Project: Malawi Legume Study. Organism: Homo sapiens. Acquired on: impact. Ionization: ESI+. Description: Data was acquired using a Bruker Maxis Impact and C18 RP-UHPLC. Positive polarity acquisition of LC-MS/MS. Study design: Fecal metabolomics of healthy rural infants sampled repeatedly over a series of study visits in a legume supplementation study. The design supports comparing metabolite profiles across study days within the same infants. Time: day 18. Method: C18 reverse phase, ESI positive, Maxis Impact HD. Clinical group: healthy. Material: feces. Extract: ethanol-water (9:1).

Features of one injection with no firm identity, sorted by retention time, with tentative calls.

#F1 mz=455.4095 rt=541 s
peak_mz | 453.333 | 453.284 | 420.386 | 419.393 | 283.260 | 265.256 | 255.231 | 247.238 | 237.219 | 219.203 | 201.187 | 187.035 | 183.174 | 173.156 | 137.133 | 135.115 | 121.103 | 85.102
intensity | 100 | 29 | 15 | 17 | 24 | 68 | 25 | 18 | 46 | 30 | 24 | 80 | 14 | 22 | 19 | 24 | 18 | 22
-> Ion formula C28H55O4+; adduct and structure open. This scan alone may not settle the call. Much of the strong signal is not assigned to this ion.

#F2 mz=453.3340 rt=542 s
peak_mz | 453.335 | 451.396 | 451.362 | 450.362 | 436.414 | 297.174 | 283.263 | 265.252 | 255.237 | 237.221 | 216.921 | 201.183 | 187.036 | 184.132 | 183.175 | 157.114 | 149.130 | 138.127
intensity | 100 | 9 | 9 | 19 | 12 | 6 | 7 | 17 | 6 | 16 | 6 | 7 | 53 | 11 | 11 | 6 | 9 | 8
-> Ion formula probably C30H45O3+. This scan alone may not settle the call.

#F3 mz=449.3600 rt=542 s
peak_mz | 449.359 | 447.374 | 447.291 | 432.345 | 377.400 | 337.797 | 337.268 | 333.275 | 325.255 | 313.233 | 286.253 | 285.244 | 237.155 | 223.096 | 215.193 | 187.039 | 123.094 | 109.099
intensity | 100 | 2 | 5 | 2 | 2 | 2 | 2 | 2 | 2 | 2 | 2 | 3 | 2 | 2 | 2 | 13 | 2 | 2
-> Ion formula probably C26H50NaO4+. Another ion of the same compound would help confirm this.

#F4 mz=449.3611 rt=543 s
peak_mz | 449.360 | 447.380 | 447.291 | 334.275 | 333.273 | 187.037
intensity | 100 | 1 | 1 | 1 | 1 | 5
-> Ion formula probably C26H50NaO4+. Another ion of the same compound would help confirm this.

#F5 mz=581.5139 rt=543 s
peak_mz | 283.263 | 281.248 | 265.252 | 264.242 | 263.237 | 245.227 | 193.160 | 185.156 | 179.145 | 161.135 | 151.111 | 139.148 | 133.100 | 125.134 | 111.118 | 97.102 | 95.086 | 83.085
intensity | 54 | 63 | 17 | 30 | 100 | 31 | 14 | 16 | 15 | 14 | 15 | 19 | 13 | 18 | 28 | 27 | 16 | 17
label | C18H35O2+ | C18H33O2+ | C18H33O+ | - | C18H31O+ | C18H29+ | C13H21O+ | C11H21O2+ | C12H19O+ | - | C10H15O+ | C10H19+ | C10H13+ | C9H17+ | C8H15+ | C7H13+ | C7H11+ | C6H11+
-> Tentatively 12-[(Z,12R)-12-hydroxyoctadec-9-enoyl]oxyoctadecanoic acid, CCCCCCC(O)CC=CCCCCCCCC(=O)OC(CCCCCC)CCCCCCCCCCC(=O)O or a related isomer (C36H68O5, [M+H]+). Likely class: Fatty Acyls. Confidence 0.52.
Chance of each structure for C36H68O5 [M+H]+: 12-[(Z,12R)-12-hydroxyoctadec-9-enoyl]oxyoctadecanoic acid, CCCCCCC(O)CC=CCCCCCCCC(=O)OC(CCCCCC)CCCCCCCCCCC(=O)O, p=0.24; other, p=0.76

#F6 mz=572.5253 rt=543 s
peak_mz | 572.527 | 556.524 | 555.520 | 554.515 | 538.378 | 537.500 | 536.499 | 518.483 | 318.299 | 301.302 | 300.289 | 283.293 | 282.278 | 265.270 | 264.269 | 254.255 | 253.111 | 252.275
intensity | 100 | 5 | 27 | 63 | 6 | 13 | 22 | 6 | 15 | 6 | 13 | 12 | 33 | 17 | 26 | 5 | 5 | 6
label | C34H70NO5+ (precursor) | - | - | C34H68NO4+ (H2O lost) | - | - | - | C30H64NO5+ (C4H6 lost) | C18H40NO3+ | - | C18H38NO2+ | - | C18H36NO+ | - | C18H34N+ | - | - | -
-> Ion formula probably C34H70NO5+. Confidence 0.80.

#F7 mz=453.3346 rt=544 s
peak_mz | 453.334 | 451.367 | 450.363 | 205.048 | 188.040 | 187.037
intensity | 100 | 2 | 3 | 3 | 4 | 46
label | C28H46NaO3+ (precursor) | - | - | - | - | C9H8NaO3+
-> Ion formula probably C28H46NaO3+. Confidence 0.58.
Chance of each structure for C28H46O3 [M+Na]+: Cc1c(O)cc2c(c1C=O)OC(C)(CCCC(C)CCCC(C)CCCC(C)C)CC2, p=0.11; Cc1cc(O)c(C=O)c2c1OC(C)(CCCC(C)CCCC(C)CCCC(C)C)CC2, p=0.10; CC(=O)c1c(O)ccc2c1OC(C)(CCCC(C)CCCC(C)CCCC(C)C)CC2, p=0.06; CC(=O)c1cc2c(cc1O)OC(C)(CCCC(C)CCCC(C)CCCC(C)C)CC2, p=0.04; other, p=0.69

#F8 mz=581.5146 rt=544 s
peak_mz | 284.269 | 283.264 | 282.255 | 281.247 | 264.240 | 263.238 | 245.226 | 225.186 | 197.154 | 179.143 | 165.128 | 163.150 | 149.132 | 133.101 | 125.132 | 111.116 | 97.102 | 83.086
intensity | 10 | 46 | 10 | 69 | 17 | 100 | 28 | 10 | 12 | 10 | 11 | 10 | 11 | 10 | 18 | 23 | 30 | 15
label | - | C18H35O2+ | - | C18H33O2+ | - | C18H31O+ | C18H29+ | C14H25O2+ | C12H21O2+ | C12H19O+ | C11H17O+ | C12H19+ | C11H17+ | C10H13+ | C9H17+ | C8H15+ | C7H13+ | C6H11+
-> Tentatively 12-[(Z,12R)-12-hydroxyoctadec-9-enoyl]oxyoctadecanoic acid, CCCCCCC(O)CC=CCCCCCCCC(=O)OC(CCCCCC)CCCCCCCCCCC(=O)O or a related isomer (C36H68O5, [M+H]+). Likely class: Fatty Acyls. Confidence 0.52.
Chance of each structure for C36H68O5 [M+H]+: 12-[(Z,12R)-12-hydroxyoctadec-9-enoyl]oxyoctadecanoic acid, CCCCCCC(O)CC=CCCCCCCCC(=O)OC(CCCCCC)CCCCCCCCCCC(=O)O, p=0.24; other, p=0.76

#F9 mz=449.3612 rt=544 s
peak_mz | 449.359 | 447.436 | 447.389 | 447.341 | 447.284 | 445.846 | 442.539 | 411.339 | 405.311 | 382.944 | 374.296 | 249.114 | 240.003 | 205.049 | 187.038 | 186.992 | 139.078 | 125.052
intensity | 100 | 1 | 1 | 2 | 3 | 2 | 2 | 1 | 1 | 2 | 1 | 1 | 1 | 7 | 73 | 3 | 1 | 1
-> Ion formula probably C26H50NaO4+. Another ion of the same compound would help confirm this.

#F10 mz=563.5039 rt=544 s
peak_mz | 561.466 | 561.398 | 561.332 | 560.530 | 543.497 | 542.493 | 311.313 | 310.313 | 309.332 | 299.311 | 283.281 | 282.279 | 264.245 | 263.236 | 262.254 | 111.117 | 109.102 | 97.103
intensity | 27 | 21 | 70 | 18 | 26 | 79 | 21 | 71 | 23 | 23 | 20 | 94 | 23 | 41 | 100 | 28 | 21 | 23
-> Ion formula probably C36H67O4+. This scan alone may not settle the call. Much of the strong signal is not assigned to this ion.

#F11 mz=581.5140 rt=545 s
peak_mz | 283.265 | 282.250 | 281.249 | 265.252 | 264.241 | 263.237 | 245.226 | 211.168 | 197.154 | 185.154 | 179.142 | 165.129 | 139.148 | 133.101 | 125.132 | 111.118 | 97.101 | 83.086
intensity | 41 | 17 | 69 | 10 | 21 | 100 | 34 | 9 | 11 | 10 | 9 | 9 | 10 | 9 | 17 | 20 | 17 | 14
label | C18H35O2+ | - | C18H33O2+ | C18H33O+ | - | C18H31O+ | C18H29+ | - | C12H21O2+ | C11H21O2+ | C12H19O+ | C11H17O+ | C10H19+ | C10H13+ | C9H17+ | C8H15+ | C7H13+ | C6H11+
-> Tentatively 12-[(Z,12R)-12-hydroxyoctadec-9-enoyl]oxyoctadecanoic acid, CCCCCCC(O)CC=CCCCCCCCC(=O)OC(CCCCCC)CCCCCCCCCCC(=O)O or a related isomer (C36H68O5, [M+H]+). Likely class: Fatty Acyls. Confidence 0.52.
Chance of each structure for C36H68O5 [M+H]+: 12-[(Z,12R)-12-hydroxyoctadec-9-enoyl]oxyoctadecanoic acid, CCCCCCC(O)CC=CCCCCCCCC(=O)OC(CCCCCC)CCCCCCCCCCC(=O)O, p=0.24; other, p=0.76

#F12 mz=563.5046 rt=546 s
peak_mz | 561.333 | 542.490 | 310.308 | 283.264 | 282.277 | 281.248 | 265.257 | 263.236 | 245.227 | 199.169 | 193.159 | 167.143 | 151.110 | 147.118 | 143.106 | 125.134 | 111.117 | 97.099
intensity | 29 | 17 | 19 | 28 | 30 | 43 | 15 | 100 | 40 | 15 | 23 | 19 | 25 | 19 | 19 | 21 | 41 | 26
label | - | - | - | C18H35O2+ | - | C18H33O2+ | - | C18H31O+ | C18H29+ | C12H23O2+ | C13H21O+ | C11H19O+ | - | C11H15+ | C8H15O2+ | C9H17+ | C8H15+ | -
-> Ion formula probably C36H67O4+. Likely class: Fatty Acyls. Confidence 0.86.

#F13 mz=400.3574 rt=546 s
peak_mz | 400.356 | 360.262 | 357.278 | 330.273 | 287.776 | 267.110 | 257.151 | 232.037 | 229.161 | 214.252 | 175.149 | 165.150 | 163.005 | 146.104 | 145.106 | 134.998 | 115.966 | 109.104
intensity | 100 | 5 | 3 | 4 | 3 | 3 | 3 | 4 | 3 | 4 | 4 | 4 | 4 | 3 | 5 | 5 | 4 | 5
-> Ion formula probably C27H46NO+. Another ion of the same compound would help confirm this.

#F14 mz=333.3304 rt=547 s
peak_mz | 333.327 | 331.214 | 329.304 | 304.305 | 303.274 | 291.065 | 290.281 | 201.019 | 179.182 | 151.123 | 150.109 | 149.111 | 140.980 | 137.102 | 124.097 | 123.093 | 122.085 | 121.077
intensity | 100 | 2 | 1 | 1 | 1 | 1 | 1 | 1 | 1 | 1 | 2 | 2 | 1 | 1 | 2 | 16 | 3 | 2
label | C22H41N2+ (precursor) | - | - | - | - | - | - | - | C13H23+ (C9H18N2 lost) | C9H15N2+ (C13H26 lost) | - | - | - | - | - | C7H11N2+ | - | C7H9N2+
-> Ion formula C22H41N2+; adduct and structure open. This scan alone may not settle the call. Confidence 0.94.

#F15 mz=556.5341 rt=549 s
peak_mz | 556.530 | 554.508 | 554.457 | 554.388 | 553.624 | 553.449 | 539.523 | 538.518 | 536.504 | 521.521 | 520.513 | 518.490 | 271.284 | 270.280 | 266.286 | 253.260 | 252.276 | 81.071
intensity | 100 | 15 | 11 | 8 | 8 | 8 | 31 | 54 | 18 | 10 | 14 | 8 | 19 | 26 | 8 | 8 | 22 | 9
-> Ion formula C34H70NO4+; adduct and structure open. This scan alone may not settle the call.
